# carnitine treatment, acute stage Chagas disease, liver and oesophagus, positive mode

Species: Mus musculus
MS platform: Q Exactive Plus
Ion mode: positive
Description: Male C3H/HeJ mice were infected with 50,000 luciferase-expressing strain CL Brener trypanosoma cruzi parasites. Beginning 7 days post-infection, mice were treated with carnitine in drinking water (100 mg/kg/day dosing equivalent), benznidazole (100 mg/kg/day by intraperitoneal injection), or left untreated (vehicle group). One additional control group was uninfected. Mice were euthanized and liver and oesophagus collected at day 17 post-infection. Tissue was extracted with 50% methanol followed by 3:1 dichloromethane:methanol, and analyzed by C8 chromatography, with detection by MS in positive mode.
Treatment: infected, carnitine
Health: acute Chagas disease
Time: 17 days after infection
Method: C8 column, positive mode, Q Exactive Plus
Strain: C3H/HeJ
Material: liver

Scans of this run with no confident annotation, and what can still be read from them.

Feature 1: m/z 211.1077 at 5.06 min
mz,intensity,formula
54.0346,8,C3H4N+ loss of C7H11NO3
55.0550,7,C4H7+ loss of C6H8N2O3
67.0548,9,C5H7+ loss of C5H8N2O3
69.0453,6,C3H5N2+ loss of C7H10O3
69.0705,23,C5H9+ loss of C5H6N2O3
70.0657,32,C4H8N+ loss of C6H7NO3
71.0496,10,C4H7O+ loss of C6H8N2O2
72.0813,8,C4H10N+ loss of C6H5NO3
79.0548,12,C6H7+ loss of C4H8N2O3
81.0451,100,C4H5N2+ loss of C6H10O3
81.0704,12,C6H9+ loss of C4H6N2O3
82.0657,7,C5H8N+ loss of C5H7NO3
83.0496,10,
86.0605,7,C4H8NO+ loss of C6H7NO2
86.0967,46,C5H12N+ loss of C5H3NO3
88.0760,9,C4H10NO+ loss of C6H5NO2
91.0546,8,C7H7+ loss of C3H8N2O3
93.0702,6,C7H9+ loss of C3H6N2O3
95.0858,8,C7H11+ loss of C3H4N2O3
97.0287,7,C5H5O2+ loss of C5H10N2O
98.0604,7,C5H8NO+ loss of C5H7NO2
98.0715,12,
110.0601,7,C6H8NO+ loss of C4H7NO2
114.0665,21,
119.0856,7,C9H11+ loss of CH4N2O3
125.1070,10,C7H13N2+ loss of C3H2O3
129.0706,7,
133.1016,7,
143.0855,7,
152.1068,6,C9H14NO+ loss of CHNO2
154.0855,7,
157.1001,6,
166.0856,7,
166.1336,32,
171.1148,8,
194.0799,8,
Which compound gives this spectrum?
Ion formula probably C10H15N2O3+.
Candidates for C10H14N2O3 [M+H]+, with the chance of each: Aprobarbital, C=CCC1(C(C)C)C(=O)NC(=O)NC1=O, p=21%; something else, p=79%

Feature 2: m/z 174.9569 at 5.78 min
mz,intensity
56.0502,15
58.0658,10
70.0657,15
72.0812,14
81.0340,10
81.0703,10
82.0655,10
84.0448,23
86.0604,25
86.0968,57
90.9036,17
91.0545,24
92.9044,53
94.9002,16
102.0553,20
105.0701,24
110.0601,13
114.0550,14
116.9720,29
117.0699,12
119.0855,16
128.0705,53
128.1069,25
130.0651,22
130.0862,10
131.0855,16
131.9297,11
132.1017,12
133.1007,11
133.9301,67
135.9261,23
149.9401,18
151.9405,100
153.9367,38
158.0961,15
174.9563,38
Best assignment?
No confident formula. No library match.

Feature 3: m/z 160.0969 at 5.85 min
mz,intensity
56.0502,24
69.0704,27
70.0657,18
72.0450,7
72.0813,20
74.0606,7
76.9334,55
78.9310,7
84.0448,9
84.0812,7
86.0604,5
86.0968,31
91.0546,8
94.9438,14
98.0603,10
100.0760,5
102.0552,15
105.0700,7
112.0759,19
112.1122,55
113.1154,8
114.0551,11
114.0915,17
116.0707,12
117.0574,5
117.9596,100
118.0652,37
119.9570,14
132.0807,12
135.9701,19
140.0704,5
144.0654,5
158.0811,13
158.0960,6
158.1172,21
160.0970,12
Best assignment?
C7H14NO3+; most likely C7H13NO3 as [M+H]+. No structure assigned.

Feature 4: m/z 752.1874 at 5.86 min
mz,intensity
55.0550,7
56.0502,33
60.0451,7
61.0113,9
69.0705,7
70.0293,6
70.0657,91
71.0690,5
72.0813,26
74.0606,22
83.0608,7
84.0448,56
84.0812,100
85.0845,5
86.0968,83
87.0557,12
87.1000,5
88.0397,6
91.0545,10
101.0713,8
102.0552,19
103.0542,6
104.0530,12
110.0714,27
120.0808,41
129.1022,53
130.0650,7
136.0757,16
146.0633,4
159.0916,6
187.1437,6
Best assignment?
Low-mass fragments fit 159.0916 C10H11N2+, 130.0650 C9H8N+, 120.0808 C8H10N+, 110.0714 C5H8N3+, 103.0542 C8H7+, 102.0552 C4H8NO2+, 101.0713 C4H9N2O+, 91.0545 C7H7+, 88.0397 C3H6NO2+, 87.0557 C3H7N2O+, 86.0968 C5H12N+, 84.0812 C5H10N+, 84.0448 C4H6NO+, 83.0608 C4H7N2+, 74.0606 C3H8NO+, 72.0813 C4H10N+, 70.0657 C4H8N+, 70.0293 C3H4NO+, 69.0705 C5H9+, 60.0451 C2H6NO+, 56.0502 C3H6N+, 55.0550 C4H7+. Possible markers: 120.0808 (phenylalanine immonium), 110.0714 (histidine immonium), 86.0968 (leucine or isoleucine immonium). No confident formula. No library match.

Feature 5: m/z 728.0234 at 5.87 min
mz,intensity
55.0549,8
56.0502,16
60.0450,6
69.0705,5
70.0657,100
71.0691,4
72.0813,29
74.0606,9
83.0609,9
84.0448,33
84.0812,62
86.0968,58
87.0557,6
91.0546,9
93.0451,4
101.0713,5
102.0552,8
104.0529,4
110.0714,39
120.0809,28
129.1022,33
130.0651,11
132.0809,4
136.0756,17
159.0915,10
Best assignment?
Low-mass fragments fit 159.0915 C10H11N2+, 130.0651 C9H8N+, 120.0809 C8H10N+, 110.0714 C5H8N3+, 102.0552 C4H8NO2+, 91.0546 C7H7+, 87.0557 C3H7N2O+, 86.0968 C5H12N+, 84.0812 C5H10N+, 84.0448 C4H6NO+, 83.0609 C4H7N2+, 74.0606 C3H8NO+, 72.0813 C4H10N+, 70.0657 C4H8N+, 69.0705 C5H9+, 60.0450 C2H6NO+, 56.0502 C3H6N+, 55.0549 C4H7+. Possible markers: 120.0809 (phenylalanine immonium), 110.0714 (histidine immonium), 84.0812 (lysine or pipecolate immonium). No confident formula. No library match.

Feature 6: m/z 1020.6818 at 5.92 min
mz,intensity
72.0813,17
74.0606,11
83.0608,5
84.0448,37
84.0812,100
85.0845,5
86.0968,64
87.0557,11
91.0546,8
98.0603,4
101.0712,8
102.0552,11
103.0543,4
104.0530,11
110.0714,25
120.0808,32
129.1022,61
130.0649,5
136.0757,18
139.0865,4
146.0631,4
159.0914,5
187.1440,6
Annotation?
Low-mass fragments fit 159.0914 C10H11N2+, 130.0649 C9H8N+, 120.0808 C8H10N+, 110.0714 C5H8N3+, 102.0552 C4H8NO2+, 101.0712 C4H9N2O+, 91.0546 C7H7+, 87.0557 C3H7N2O+, 86.0968 C5H12N+, 84.0812 C5H10N+, 84.0448 C4H6NO+, 83.0608 C4H7N2+, 74.0606 C3H8NO+, 72.0813 C4H10N+. Possible markers: 120.0808 (phenylalanine immonium), 110.0714 (histidine immonium), 86.0968 (leucine or isoleucine immonium). No confident formula. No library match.

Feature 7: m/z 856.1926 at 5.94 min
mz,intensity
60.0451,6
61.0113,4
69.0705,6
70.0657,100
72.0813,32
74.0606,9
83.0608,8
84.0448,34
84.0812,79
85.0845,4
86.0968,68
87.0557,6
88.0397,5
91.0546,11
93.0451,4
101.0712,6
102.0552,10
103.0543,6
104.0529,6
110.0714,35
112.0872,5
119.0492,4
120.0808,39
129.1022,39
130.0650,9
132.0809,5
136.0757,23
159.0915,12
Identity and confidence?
Low-mass fragments fit 159.0915 C10H11N2+, 132.0809 C9H10N+, 130.0650 C9H8N+, 120.0808 C8H10N+, 110.0714 C5H8N3+, 103.0543 C8H7+, 102.0552 C4H8NO2+, 101.0712 C4H9N2O+, 91.0546 C7H7+, 87.0557 C3H7N2O+, 86.0968 C5H12N+, 84.0812 C5H10N+, 84.0448 C4H6NO+, 83.0608 C4H7N2+, 74.0606 C3H8NO+, 72.0813 C4H10N+, 70.0657 C4H8N+, 69.0705 C5H9+, 60.0451 C2H6NO+. Possible markers: 120.0808 (phenylalanine immonium), 110.0714 (histidine immonium), 86.0968 (leucine or isoleucine immonium). No confident formula. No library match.

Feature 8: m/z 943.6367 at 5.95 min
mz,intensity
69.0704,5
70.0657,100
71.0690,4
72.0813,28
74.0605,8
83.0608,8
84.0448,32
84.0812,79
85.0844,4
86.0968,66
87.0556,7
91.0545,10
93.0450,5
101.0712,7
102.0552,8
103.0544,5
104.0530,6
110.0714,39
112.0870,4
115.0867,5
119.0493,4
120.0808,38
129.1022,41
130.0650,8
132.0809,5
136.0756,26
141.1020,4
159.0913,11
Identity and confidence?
Low-mass fragments fit 159.0913 C10H11N2+, 130.0650 C9H8N+, 120.0808 C8H10N+, 110.0714 C5H8N3+, 103.0544 C8H7+, 102.0552 C4H8NO2+, 101.0712 C4H9N2O+, 93.0450 C5H5N2+, 91.0545 C7H7+, 87.0556 C3H7N2O+, 86.0968 C5H12N+, 84.0812 C5H10N+, 84.0448 C4H6NO+, 83.0608 C4H7N2+, 74.0605 C3H8NO+, 72.0813 C4H10N+, 70.0657 C4H8N+, 69.0704 C5H9+. Possible markers: 120.0808 (phenylalanine immonium), 110.0714 (histidine immonium), 86.0968 (leucine or isoleucine immonium). No confident formula. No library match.

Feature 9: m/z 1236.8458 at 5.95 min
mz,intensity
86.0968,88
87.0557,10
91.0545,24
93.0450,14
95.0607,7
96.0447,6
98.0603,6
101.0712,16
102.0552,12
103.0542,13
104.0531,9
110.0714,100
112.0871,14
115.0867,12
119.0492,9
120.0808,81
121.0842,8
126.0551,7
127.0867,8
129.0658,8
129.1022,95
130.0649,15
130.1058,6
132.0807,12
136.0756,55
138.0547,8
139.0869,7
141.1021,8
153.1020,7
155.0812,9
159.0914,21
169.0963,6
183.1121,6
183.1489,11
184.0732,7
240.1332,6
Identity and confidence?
Low-mass fragments fit 159.0914 C10H11N2+, 139.0869 C7H11N2O+, 132.0807 C9H10N+, 130.0649 C9H8N+, 129.0658 C5H9N2O2+, 120.0808 C8H10N+, 115.0867 C5H11N2O+, 112.0871 C5H10N3+, 110.0714 C5H8N3+, 103.0542 C8H7+, 102.0552 C4H8NO2+, 101.0712 C4H9N2O+, 98.0603 C5H8NO+, 96.0447 C5H6NO+, 95.0607 C5H7N2+, 93.0450 C5H5N2+, 91.0545 C7H7+, 87.0557 C3H7N2O+, 86.0968 C5H12N+. Possible markers: 159.0914 (tryptophan immonium), 130.0649 (indole methylene), 120.0808 (phenylalanine immonium). No confident formula. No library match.

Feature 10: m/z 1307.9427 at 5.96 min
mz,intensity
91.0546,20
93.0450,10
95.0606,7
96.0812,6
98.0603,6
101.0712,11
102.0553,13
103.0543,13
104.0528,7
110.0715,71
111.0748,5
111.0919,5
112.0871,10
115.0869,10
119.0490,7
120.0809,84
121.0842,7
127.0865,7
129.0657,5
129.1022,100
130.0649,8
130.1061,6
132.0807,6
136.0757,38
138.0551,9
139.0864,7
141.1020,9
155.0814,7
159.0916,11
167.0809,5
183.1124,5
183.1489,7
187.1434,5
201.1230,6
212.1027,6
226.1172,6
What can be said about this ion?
Low-mass fragments fit 159.0916 C10H11N2+, 132.0807 C9H10N+, 130.0649 C9H8N+, 129.0657 C5H9N2O2+, 120.0809 C8H10N+, 115.0869 C5H11N2O+, 112.0871 C5H10N3+, 111.0919 C6H11N2+, 110.0715 C5H8N3+, 103.0543 C8H7+, 102.0553 C4H8NO2+, 101.0712 C4H9N2O+, 98.0603 C5H8NO+, 96.0812 C6H10N+, 95.0606 C5H7N2+, 93.0450 C5H5N2+, 91.0546 C7H7+. Possible markers: 120.0809 (phenylalanine immonium), 110.0715 (histidine immonium), 91.0546 (benzyl or tropylium). No confident formula. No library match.

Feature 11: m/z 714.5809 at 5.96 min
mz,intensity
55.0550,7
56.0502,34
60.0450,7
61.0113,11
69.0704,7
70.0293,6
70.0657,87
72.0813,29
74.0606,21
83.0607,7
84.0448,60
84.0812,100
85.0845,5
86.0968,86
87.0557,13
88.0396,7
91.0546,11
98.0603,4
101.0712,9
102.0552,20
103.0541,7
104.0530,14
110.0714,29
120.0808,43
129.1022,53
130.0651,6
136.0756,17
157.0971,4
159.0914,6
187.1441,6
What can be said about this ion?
Low-mass fragments fit 159.0914 C10H11N2+, 130.0651 C9H8N+, 120.0808 C8H10N+, 110.0714 C5H8N3+, 103.0541 C8H7+, 102.0552 C4H8NO2+, 101.0712 C4H9N2O+, 91.0546 C7H7+, 88.0396 C3H6NO2+, 87.0557 C3H7N2O+, 86.0968 C5H12N+, 84.0812 C5H10N+, 84.0448 C4H6NO+, 83.0607 C4H7N2+, 74.0606 C3H8NO+, 72.0813 C4H10N+, 70.0657 C4H8N+, 70.0293 C3H4NO+, 69.0704 C5H9+, 60.0450 C2H6NO+, 56.0502 C3H6N+, 55.0550 C4H7+. Possible markers: 120.0808 (phenylalanine immonium), 110.0714 (histidine immonium), 86.0968 (leucine or isoleucine immonium). No confident formula. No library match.

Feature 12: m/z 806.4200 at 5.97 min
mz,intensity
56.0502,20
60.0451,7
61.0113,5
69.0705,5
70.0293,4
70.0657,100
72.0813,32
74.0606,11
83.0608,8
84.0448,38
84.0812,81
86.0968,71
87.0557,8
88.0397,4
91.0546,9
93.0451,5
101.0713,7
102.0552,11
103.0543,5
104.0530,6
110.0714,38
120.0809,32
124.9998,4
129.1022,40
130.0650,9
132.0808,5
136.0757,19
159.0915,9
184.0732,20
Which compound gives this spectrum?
Low-mass fragments fit 159.0915 C10H11N2+, 132.0808 C9H10N+, 130.0650 C9H8N+, 120.0809 C8H10N+, 110.0714 C5H8N3+, 102.0552 C4H8NO2+, 101.0713 C4H9N2O+, 91.0546 C7H7+, 87.0557 C3H7N2O+, 86.0968 C5H12N+, 84.0812 C5H10N+, 84.0448 C4H6NO+, 83.0608 C4H7N2+, 74.0606 C3H8NO+, 72.0813 C4H10N+, 70.0657 C4H8N+, 69.0705 C5H9+, 60.0451 C2H6NO+, 56.0502 C3H6N+. Possible markers: 120.0809 (phenylalanine immonium), 110.0714 (histidine immonium), 84.0812 (lysine or pipecolate immonium). No confident formula. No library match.

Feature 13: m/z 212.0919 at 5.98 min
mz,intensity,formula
55.0549,31,C4H7+ loss of C6H7NO4
56.9655,28,
67.0548,35,C5H7+ loss of C5H7NO4
69.0705,26,C5H9+ loss of C5H5NO4
70.0657,74,C4H8N+ loss of C6H6O4
79.0547,25,C6H7+ loss of C4H7NO4
81.0339,31,C5H5O+ loss of C5H9NO3
81.0703,24,C6H9+ loss of C4H5NO4
82.0656,39,C5H8N+ loss of C5H6O4
83.0496,39,C5H7O+ loss of C5H7NO3
84.0448,26,C4H6NO+ loss of C6H8O3
84.0812,31,C5H10N+ loss of C5H4O4
84.9601,28,
86.0605,27,C4H8NO+ loss of C6H6O3
86.0968,33,
88.0761,34,C4H10NO+ loss of C6H4O3
88.9529,33,
90.9036,45,
95.0858,25,C7H11+ loss of C3H3NO4
98.0603,56,C5H8NO+ loss of C5H6O3
110.0602,51,C6H8NO+ loss of C4H6O3
111.0443,44,C6H7O2+ loss of C4H7NO2
114.0664,33,
120.0808,26,C8H10N+ loss of C2H4O4
126.0550,44,C6H8NO2+ loss of C4H6O2
131.9298,67,
149.9402,100,
152.0706,31,C8H10NO2+ loss of C2H4O2
164.1067,38,
166.0860,37,C9H12NO2+ loss of CH2O2
168.0650,26,C8H10NO3+ loss of C2H4O
171.0761,27,
172.9561,31,
194.0794,31,
210.1110,46,
212.0900,34,C10H14NO4+ (precursor)
What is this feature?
Ion formula probably C10H14NO4+.

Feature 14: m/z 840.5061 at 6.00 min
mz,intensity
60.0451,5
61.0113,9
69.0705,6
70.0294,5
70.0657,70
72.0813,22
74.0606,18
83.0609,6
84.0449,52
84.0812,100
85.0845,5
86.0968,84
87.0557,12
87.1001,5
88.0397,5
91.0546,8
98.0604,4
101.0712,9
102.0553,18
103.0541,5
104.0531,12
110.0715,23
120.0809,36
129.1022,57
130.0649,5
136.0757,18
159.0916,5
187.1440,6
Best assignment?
Low-mass fragments fit 130.0649 C9H8N+, 120.0809 C8H10N+, 110.0715 C5H8N3+, 102.0553 C4H8NO2+, 101.0712 C4H9N2O+, 91.0546 C7H7+, 87.0557 C3H7N2O+, 86.0968 C5H12N+, 84.0812 C5H10N+, 84.0449 C4H6NO+, 83.0609 C4H7N2+, 74.0606 C3H8NO+, 72.0813 C4H10N+, 70.0657 C4H8N+, 70.0294 C3H4NO+, 69.0705 C5H9+, 60.0451 C2H6NO+. Possible markers: 120.0809 (phenylalanine immonium), 110.0715 (histidine immonium), 86.0968 (leucine or isoleucine immonium). No confident formula. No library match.

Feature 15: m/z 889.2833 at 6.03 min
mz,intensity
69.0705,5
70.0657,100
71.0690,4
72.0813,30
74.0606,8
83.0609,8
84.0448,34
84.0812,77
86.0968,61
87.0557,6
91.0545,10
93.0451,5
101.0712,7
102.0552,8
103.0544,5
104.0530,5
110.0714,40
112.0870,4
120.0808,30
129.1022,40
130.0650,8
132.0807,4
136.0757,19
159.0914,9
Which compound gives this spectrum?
Low-mass fragments fit 159.0914 C10H11N2+, 130.0650 C9H8N+, 120.0808 C8H10N+, 110.0714 C5H8N3+, 102.0552 C4H8NO2+, 101.0712 C4H9N2O+, 93.0451 C5H5N2+, 91.0545 C7H7+, 87.0557 C3H7N2O+, 86.0968 C5H12N+, 84.0812 C5H10N+, 84.0448 C4H6NO+, 83.0609 C4H7N2+, 74.0606 C3H8NO+, 72.0813 C4H10N+, 70.0657 C4H8N+. Possible markers: 120.0808 (phenylalanine immonium), 110.0714 (histidine immonium), 86.0968 (leucine or isoleucine immonium). No confident formula. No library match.

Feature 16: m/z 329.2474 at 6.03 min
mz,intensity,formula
55.0549,16,C4H7+
57.0705,35,C4H9+
67.0549,51,C5H7+
69.0704,29,C5H9+
71.0861,16,C5H11+
72.0813,100,
79.0547,30,C6H7+
81.0703,63,C6H9+
83.0860,25,C6H11+
84.9600,20,
90.0916,19,
91.0544,39,C7H7+
93.0702,49,C7H9+
95.0859,50,C7H11+
105.0701,41,C8H9+
107.0856,32,C8H11+
109.1015,32,C8H13+
117.0701,18,C9H9+
119.0855,32,C9H11+
121.1011,27,C9H13+
131.0854,34,C10H11+ loss of C12H22O2
133.1013,22,C10H13+ loss of C12H20O2
135.1166,14,C10H15+ loss of C12H18O2
136.0619,34,
145.1013,22,C11H13+ loss of C11H20O2
147.1165,20,C11H15+ loss of C11H18O2
154.9415,20,
159.1167,11,C12H15+ loss of C10H18O2
172.9520,23,
173.1320,15,C13H17+ loss of C9H16O2
187.1479,13,C14H19+ loss of C8H14O2
208.8828,18,
226.8936,19,
264.8722,23,
283.2636,26,
329.2463,93,C22H33O2+ (precursor)
What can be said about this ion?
Composition C22H33O2+; not identified further.
